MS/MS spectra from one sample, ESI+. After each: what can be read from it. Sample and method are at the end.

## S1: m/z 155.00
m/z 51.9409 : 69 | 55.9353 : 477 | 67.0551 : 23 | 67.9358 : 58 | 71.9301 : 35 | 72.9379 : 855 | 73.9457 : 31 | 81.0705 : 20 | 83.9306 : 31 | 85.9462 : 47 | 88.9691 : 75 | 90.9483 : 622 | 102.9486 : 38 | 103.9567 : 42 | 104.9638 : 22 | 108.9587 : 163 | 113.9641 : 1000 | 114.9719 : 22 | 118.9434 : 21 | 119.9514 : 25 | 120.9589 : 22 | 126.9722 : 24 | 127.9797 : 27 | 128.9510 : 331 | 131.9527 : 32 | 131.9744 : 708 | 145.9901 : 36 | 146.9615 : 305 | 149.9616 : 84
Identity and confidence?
Likely inorganic or metal-containing ion. (p = 0.80). It comes off at 516 s.

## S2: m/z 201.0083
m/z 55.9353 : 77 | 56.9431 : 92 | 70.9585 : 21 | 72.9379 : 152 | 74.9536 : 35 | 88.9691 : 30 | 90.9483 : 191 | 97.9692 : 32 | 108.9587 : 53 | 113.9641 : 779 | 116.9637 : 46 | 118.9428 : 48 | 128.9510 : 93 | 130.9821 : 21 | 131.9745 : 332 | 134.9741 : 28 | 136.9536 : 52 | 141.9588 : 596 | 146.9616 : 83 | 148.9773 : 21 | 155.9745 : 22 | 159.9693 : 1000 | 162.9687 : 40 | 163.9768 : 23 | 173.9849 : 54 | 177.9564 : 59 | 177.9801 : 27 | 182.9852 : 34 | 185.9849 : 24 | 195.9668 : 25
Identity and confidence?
Likely inorganic or metal-containing ion. (p = 0.80). It comes off at 516 s.

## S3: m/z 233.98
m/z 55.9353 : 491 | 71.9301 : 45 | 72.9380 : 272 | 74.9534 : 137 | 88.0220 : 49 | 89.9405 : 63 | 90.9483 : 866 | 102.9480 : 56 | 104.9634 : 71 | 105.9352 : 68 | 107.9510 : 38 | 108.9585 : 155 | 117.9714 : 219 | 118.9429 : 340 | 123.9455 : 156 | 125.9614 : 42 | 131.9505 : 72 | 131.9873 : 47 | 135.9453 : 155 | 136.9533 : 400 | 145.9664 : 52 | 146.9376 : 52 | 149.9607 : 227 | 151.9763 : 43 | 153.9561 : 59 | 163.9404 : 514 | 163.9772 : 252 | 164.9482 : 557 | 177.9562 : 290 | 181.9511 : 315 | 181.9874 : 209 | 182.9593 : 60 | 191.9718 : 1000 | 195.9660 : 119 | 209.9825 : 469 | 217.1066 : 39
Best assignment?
Likely inorganic or metal-containing ion. (p = 0.80). It comes off at 516 s.

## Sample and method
Species: Penicillium expansum
Acquired on: Q Exactive Plus
Preparation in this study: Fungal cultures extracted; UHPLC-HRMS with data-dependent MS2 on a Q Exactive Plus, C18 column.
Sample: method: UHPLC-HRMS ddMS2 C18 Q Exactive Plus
Data set: environmental fungi dataset 01
